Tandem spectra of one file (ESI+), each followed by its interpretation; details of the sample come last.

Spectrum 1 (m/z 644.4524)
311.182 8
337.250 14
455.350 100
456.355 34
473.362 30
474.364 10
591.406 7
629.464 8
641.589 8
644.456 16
Likely formula C38H58O7 ([M+NH4]+, ion C38H62NO7+). RT 1820 s.
Assigned peaks: 455.350 C30H47O3+ loss of C8H15NO4; 473.362 C30H49O4+ loss of C8H13NO3; 591.406 C38H55O5+ loss of 2 H2O + NH3; 644.456 C38H62NO7+ (precursor)

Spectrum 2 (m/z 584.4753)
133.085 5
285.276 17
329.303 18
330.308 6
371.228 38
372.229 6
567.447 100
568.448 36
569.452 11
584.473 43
Tentatively CCCCCCCCCCCCCCOCCOCCOCCOCCOCCOCCOCCOCCO or a related isomer (C30H62O9, [M+NH4]+). Likely class: Organooxygen compounds. RT 1823 s.
Assigned peaks: 133.085 C6H13O3+; 371.228 C16H35O9+; 567.447 C30H63O9+ loss of NH3; 584.473 C30H66NO9+ (precursor)
Structure candidates for C30H62O9 [M+NH4]+, most likely first: 55% CCCCCCCCCCCCCCOCCOCCOCCOCCOCCOCCOCCOCCO; 45% none of these

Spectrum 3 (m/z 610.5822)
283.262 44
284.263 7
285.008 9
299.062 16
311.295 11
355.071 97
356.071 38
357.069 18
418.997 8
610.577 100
Tentative composition C38H76NO4+. RT 1827 s.

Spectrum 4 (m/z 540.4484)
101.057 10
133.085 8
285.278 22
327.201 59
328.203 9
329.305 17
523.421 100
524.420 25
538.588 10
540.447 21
Tentative composition C28H62NO8+. RT 1829 s.
Assigned peaks: 285.278 C18H37O2+; 327.201 C14H31O8+; 523.421 C28H59O8+ loss of NH3; 524.420 C27H58NO8+ loss of CH4; 540.447 C28H62NO8+ (precursor)

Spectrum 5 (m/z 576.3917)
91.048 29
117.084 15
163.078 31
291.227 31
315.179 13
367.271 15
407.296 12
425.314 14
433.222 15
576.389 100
Tentative composition C33H54NO7+. This scan alone may not settle the call. RT 1829 s.

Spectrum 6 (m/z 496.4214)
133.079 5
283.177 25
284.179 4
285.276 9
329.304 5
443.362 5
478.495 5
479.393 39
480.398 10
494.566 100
Likely formula C26H54O7 ([M+NH4]+, ion C26H58NO7+). RT 1832 s.

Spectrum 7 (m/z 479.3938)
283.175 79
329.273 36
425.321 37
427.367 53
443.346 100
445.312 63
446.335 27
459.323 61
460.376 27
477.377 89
Tentative composition C26H55O7+. Another ion of the same compound would help confirm this. Some main peaks are unassigned, so the spectrum may be mixed. RT 1835 s.

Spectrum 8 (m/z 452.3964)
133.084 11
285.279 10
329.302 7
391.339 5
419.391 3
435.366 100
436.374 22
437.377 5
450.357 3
Likely formula C24H50O6 ([M+NH4]+, ion C24H54NO6+). Likely class: Organooxygen compounds. This scan alone may not settle the call. RT 1838 s.
Assigned peaks: 435.366 C24H51O6+ loss of NH3
Structure candidates for C24H50O6 [M+NH4]+, most likely first: 35% CCCCCCCCCCCCCCOCCOCCOCCOCCOCCO; 65% none of these

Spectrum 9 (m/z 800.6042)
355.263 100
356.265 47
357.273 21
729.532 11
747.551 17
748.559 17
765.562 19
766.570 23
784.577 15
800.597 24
Tentatively CC(CCC(=O)OC1CCC2(C)C(C1)CC(O)C1C2CC(O)C2(C)C(C(C)CCC(=O)O)CCC12)C1CCC2C3C(O)CC4CC(O)CCC4(C)C3CCC12C or a related isomer (C48H78O8, [M+NH4]+). Likely class: Steroids and steroid derivatives. RT 1840 s.
Assigned peaks: 355.263 C24H35O2+; 729.532 C44H73O8+ loss of C4H9N; 748.559 C48H76O6+•; 765.562 C48H77O7+ loss of H2O + NH3; 766.570 C48H78O7+•; 784.577 C47H78NO8+ loss of CH4; 800.597 C48H82NO8+ (precursor)
Structure candidates for C48H78O8 [M+NH4]+, most likely first: 30% CC(CCC(=O)O)C1CCC2C3C(O)CC4CC(OC(=O)CCC(C)C5CCC6C7C(O)CC8CC(O)CCC8(C)C7CC(O)C56C)CCC4(C)C3CCC12C; 27% CC(CCC(=O)OC1CCC2(C)C(C1)CC(O)C1C2CC(O)C2(C)C(C(C)CCC(=O)O)CCC12)C1CCC2C3C(O)CC4CC(O)CCC4(C)C3CCC12C; 14% CC(CCC(=O)OC1CCC2(C)C(C1)CC(O)C1C2CC(O)C2(C)C(C(C)CCC(=O)O)CCC12)C1CCC2C3CCC4CC(O)CCC4(C)C3CC(O)C12C; 29% none of these

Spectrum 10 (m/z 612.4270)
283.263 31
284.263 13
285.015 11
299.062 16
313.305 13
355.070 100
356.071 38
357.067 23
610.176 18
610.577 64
Likely siloxane background ion. This scan alone may not settle the call. RT 1842 s.

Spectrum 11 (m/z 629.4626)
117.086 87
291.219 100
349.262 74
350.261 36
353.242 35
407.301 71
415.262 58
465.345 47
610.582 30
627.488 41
No confident formula. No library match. RT 1844 s.

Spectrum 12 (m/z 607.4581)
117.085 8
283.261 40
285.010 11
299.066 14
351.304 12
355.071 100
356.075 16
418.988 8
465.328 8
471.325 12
Likely siloxane background ion. This scan alone may not settle the call. RT 1845 s.

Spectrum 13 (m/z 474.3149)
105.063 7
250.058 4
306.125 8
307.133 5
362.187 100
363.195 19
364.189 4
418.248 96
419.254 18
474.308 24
Tentative composition C28H45NO3P+. RT 1850 s.
Assigned peaks: 306.125 C16H21NO3P+ loss of C12H24; 362.187 C20H29NO3P+ loss of C8H16; 363.195 C20H30NO3P+•; 418.248 C24H37NO3P+ loss of C4H8; 474.308 C28H45NO3P+ (precursor)
Structure candidates for C28H44NO3P [M+H]+, most likely first: 13% CC(C)(C)c1ccc(OP(N)(=O)Oc2ccc(C(C)(C)C)cc2C(C)(C)C)c(C(C)(C)C)c1 (in silico); 87% none of these

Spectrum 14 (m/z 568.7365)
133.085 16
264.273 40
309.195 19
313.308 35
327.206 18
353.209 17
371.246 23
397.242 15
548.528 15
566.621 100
No confident formula. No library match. RT 1857 s.

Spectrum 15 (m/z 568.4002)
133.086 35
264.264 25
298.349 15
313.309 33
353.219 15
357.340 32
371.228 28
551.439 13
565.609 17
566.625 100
Tentative composition C28H59NO8P+. RT 1860 s.

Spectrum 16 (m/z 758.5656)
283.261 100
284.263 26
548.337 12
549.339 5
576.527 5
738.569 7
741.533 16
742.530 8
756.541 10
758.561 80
Tentatively CCCCCCCCCCCCCCCC(=O)OCCOCCOCCOCCOCCOCCOCCOCCOCCOCCOCCO or a related isomer (C38H76O13, [M+NH4]+). This scan alone may not settle the call. RT 1860 s.
Assigned peaks: 283.261 C18H35O2+; 741.533 C38H77O13+ loss of NH3; 742.530 C37H76NO13+ loss of CH4; 758.561 C38H80NO13+ (precursor)
Structure candidates for C38H76O13 [M+NH4]+, most likely first: 63% CCCCCCCCCCCCCCCC(=O)OCCOCCOCCOCCOCCOCCOCCOCCOCCOCCOCCO; 37% none of these

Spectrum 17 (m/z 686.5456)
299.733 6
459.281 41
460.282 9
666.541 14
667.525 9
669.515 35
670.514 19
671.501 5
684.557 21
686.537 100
Losses from the precursor: NH3 to 669.515. No confident formula. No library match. RT 1872 s.

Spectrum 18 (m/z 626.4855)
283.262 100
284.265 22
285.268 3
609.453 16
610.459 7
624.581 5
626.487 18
[M+NH4]+ of C32H64O10; probably CCCCCCCCCCCCCCCC(=O)OCCOCCOCCOCCOCCOCCOCCOCCO or a near isomer. RT 1875 s.
Assigned peaks: 283.262 C18H35O2+; 609.453 C32H65O10+ loss of NH3; 626.487 C32H68NO10+ (precursor)
Structure candidates for C32H64O10 [M+NH4]+, most likely first: 73% CCCCCCCCCCCCCCCC(=O)OCCOCCOCCOCCOCCOCCOCCOCCO; 27% none of these

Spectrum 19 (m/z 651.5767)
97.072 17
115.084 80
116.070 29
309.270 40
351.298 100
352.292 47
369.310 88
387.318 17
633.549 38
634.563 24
Fragments with one fitting formula: 116.070 C5H10NO2+. No confident formula. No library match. RT 1880 s.

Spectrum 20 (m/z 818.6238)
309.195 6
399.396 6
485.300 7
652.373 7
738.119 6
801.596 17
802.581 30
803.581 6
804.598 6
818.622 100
Losses from the precursor: NH3 to 801.596. No confident formula. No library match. RT 1884 s.

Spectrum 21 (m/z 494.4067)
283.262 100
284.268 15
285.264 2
Ion formula C26H56NO7+; adduct and structure open. Some main peaks are unassigned, so the spectrum may be mixed. RT 1887 s.

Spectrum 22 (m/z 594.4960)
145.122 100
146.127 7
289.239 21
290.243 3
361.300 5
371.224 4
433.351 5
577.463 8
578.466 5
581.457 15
Likely formula C32H64O8 ([M+NH4]+, ion C32H68NO8+). Likely class: Organooxygen compounds. RT 1909 s.
Assigned peaks: 145.122 C8H17O2+; 289.239 C16H33O4+; 433.351 C24H49O6+ loss of C8H19NO2; 578.466 C31H64NO8+ loss of CH4
Structure candidates for C32H64O8 [M+NH4]+, most likely first: 38% 1,6,11,16,21,26,31,36-octaoxacyclotetracontane, C1CCOCCCCOCCCCOCCCCOCCCCOCCCCOCCCCOCCCCOC1; 62% none of these

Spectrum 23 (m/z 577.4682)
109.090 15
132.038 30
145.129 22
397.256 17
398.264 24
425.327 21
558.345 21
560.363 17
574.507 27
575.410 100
Tentative composition C32H65O8+. Another ion of the same compound would help confirm this. Some main peaks are unassigned, so the spectrum may be mixed. RT 1910 s.

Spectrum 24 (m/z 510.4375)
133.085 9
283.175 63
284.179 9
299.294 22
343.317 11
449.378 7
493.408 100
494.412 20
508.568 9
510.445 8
Likely formula C27H56O7 ([M+NH4]+, ion C27H60NO7+). This scan alone may not settle the call. RT 1915 s.
Assigned peaks: 283.175 C12H27O7+; 493.408 C27H57O7+ loss of NH3

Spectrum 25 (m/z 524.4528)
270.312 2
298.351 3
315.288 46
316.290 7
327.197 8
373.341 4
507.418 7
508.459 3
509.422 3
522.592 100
Tentative composition C28H62NO7+. Some main peaks are unassigned, so the spectrum may be mixed. RT 1936 s.

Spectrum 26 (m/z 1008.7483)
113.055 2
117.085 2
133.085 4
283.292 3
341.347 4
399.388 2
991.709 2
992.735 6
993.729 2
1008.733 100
Tentative composition C50H106NO18+. This scan alone may not settle the call. RT 1941 s.

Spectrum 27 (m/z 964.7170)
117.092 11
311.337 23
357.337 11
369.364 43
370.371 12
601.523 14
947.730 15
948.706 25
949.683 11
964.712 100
Fragments with one fitting formula: 117.092 C6H13O2+. No confident formula. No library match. RT 1943 s.

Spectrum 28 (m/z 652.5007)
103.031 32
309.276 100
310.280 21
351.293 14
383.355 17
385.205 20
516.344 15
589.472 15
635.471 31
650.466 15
Losses from the precursor: NH3 to 635.471. No confident formula. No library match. RT 1953 s.

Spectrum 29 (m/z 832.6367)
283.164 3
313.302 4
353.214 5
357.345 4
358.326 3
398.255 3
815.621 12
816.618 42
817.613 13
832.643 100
Tentative composition C42H90NO14+. This scan alone may not settle the call. RT 1955 s.

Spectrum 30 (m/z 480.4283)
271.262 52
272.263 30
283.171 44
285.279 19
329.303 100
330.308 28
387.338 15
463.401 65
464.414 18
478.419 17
Losses from the precursor: NH3 to 463.401. No confident formula. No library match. RT 1956 s.

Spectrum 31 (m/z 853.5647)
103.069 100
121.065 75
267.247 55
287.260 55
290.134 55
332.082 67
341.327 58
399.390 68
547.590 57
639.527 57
Tentative composition C42H86KO14+. Another ion of the same compound would help confirm this. RT 1959 s.

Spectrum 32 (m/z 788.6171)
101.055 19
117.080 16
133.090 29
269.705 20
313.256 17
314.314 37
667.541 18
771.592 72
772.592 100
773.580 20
Tentative composition C40H86NO13+. This scan alone may not settle the call. RT 1964 s.

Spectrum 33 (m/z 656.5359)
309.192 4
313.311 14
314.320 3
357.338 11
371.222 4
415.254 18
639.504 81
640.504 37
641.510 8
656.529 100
Tentative composition C34H74NO10+. Likely class: Organooxygen compounds. RT 1973 s.
Assigned peaks: 309.192 C14H29O7+; 313.311 C20H41O2+; 357.338 C22H45O3+; 415.254 C18H39O10+; 639.504 C34H71O10+ loss of NH3; 640.504 C33H70NO10+ loss of CH4; 656.529 C34H74NO10+ (precursor)

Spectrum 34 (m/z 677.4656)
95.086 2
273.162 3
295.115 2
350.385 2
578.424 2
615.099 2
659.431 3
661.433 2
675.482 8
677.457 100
Tentative composition C34H70KO10+. Another ion of the same compound would help confirm this. RT 1976 s.

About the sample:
Source: Bacillus velezensis
Instrument: micrOTOF-Q II
Preparation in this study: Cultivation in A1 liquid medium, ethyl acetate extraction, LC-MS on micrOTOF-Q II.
Medium: A1 liquid medium
Extract: ethyl acetate
Material: culture extract
Data set: Dataset Creation from GNPS Molcular Networking - LOTE03
